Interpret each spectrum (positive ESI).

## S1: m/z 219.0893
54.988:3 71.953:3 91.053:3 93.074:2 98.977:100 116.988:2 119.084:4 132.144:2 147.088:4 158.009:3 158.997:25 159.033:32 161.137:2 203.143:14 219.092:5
Reads as metal adduct ion. RT 3.0 min.

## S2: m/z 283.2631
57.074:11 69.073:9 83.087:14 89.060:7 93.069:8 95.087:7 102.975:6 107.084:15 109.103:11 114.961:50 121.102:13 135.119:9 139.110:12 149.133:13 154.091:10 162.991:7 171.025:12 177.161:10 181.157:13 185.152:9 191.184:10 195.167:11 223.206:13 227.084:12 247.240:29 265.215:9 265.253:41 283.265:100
Losses from the precursor: H2O to 265.253. Small ions: 89.060 C4H9O2+. RT 3.0 min.

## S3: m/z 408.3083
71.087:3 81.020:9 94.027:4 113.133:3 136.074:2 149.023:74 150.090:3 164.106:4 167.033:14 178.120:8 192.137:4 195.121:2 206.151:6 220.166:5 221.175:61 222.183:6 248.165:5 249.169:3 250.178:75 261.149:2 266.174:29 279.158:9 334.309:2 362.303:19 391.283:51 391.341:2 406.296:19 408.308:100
Losses from the precursor: NH3 to 391.283, CH2O2 to 362.303. Formula candidates: C22H43NNaO4+ (82% of fragment height). RT 3.0 min.

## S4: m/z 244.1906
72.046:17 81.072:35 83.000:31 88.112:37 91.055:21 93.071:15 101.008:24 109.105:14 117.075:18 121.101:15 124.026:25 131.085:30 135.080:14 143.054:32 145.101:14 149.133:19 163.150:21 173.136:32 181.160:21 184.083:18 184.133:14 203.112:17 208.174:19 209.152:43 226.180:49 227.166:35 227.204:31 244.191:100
Composition C13H26NO3+; not identified further. RT 3.0 min.

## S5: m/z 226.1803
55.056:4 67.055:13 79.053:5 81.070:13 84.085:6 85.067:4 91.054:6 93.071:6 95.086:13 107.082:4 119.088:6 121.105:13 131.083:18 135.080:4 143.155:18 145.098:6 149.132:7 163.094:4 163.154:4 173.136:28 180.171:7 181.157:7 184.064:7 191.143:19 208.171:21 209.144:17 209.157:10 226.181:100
Composition C13H24NO2+; not identified further. RT 3.0 min.

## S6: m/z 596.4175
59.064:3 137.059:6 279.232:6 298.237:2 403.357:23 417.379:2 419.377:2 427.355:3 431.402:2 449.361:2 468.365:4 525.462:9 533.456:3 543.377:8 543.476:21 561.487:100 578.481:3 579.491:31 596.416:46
Ion formula probably C33H58NO8+. Some main peaks are unassigned, so the spectrum may be mixed. RT 2.9 min.

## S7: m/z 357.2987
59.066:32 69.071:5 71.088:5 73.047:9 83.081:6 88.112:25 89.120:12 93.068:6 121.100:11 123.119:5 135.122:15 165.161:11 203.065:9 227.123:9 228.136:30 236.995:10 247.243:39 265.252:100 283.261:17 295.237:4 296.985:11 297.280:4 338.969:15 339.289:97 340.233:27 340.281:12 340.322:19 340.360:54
Losses from the precursor: H2O to 339.289. Small ions: 88.112 C5H14N+. RT 2.8 min.

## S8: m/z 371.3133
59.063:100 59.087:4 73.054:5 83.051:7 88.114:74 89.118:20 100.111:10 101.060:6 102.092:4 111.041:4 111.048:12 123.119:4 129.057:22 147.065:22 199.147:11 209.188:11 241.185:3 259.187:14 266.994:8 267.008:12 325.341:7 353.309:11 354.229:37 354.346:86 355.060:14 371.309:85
Small ions: 101.060 C5H9O2+, 100.111 C6H14N+. RT 3.0 min.

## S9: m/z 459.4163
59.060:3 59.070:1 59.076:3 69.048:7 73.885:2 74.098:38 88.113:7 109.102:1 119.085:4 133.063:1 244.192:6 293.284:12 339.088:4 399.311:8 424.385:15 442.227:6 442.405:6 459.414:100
Small ions: 119.085 C9H11+, 59.060 C2H7N2+. RT 3.0 min.

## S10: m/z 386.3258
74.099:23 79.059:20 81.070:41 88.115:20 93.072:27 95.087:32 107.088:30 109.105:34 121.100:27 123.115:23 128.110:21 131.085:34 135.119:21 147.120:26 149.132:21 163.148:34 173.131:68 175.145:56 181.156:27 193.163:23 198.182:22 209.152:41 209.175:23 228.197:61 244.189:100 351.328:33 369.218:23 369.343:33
Small ions: 163.148 C12H19+, 149.132 C11H17+, 131.085 C10H11+, 121.100 C9H13+, 81.070 C6H9+. RT 3.0 min.

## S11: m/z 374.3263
69.073:2 79.055:4 81.068:3 88.121:4 95.084:3 97.099:4 109.104:5 121.098:6 123.112:3 123.127:2 135.106:4 149.130:2 163.144:4 209.152:2 247.244:10 265.254:27[C18H33O+] 283.264:5[C18H35O2+ (C3H9NO2 lost)] 307.267:7 307.297:3 314.136:4 321.279:3 325.267:5 325.315:3 339.289:57[C21H39O3+ (H2O + NH3 lost)] 357.104:3 357.298:100[C21H41O4+ (NH3 lost)] 358.063:3 374.327:42[C21H44NO4+ (precursor)]
Ion formula probably C21H44NO4+. This ion alone may not settle the call. RT 2.9 min.

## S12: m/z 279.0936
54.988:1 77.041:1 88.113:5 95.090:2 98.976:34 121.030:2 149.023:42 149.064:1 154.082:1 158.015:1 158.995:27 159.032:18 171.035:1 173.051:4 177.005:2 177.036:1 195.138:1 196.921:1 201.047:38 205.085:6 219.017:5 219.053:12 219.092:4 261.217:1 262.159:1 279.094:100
Composition C18H16OP+; not identified further. RT 3.0 min.

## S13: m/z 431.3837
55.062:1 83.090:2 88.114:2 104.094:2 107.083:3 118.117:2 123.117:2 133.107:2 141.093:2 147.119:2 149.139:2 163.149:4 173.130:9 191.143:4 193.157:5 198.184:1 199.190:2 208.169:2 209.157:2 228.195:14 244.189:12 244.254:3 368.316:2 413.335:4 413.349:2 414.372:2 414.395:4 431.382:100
Small ions: 163.149 C12H19+, 123.117 C9H15+. RT 3.0 min.

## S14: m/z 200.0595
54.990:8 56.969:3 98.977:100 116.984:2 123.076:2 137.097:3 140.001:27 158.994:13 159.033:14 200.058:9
Probably not a sample metabolite as such: calcium adduct ion, CaC7H14NO3+. RT 2.9 min.

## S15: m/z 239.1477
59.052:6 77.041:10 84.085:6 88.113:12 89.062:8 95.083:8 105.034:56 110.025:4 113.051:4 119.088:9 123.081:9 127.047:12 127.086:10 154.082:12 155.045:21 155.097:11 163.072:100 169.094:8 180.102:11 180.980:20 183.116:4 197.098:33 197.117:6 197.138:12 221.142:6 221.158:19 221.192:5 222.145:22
Losses from the precursor: C2H2O to 197.138. Small ions: 123.081 C8H11O+, 88.113 C5H14N+. RT 2.8 min.

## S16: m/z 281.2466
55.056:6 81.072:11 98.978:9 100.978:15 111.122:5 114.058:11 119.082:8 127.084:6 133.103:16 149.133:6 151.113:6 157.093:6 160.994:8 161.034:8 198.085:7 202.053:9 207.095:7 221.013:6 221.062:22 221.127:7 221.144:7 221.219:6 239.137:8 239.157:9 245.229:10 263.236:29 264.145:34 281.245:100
Losses from the precursor: H2O to 263.236. Small ions: 149.133 C11H17+. RT 2.9 min.

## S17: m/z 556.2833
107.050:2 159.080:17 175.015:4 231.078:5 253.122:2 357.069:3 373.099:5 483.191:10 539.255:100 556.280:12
Losses from the precursor: NH3 to 539.255. Formula candidates: C24H43N3NaO10+ (85% of fragment height). RT 2.8 min.

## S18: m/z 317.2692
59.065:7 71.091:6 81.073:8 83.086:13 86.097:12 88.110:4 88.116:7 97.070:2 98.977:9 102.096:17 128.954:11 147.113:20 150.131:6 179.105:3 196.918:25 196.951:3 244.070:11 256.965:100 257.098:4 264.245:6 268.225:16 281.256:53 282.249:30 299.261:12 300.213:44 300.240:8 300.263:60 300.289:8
Small ions: 86.097 C5H12N+, 83.086 C6H11+. RT 2.9 min.

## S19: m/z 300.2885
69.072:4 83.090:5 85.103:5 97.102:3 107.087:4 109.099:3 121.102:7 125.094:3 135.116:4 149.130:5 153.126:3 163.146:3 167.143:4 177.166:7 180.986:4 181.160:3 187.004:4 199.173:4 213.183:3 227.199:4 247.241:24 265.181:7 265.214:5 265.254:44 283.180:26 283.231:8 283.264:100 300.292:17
Formula candidates: C18H38NO2+ (42% of fragment height). Assuming C18H38NO2+: assigned ions: 283.264 C18H35O2+, 265.254 C18H33O+, 247.241 C18H31+, 135.116 C10H15+, 121.102 C9H13+. RT 3.0 min.

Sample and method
Run details: run type: pooled QC
Project: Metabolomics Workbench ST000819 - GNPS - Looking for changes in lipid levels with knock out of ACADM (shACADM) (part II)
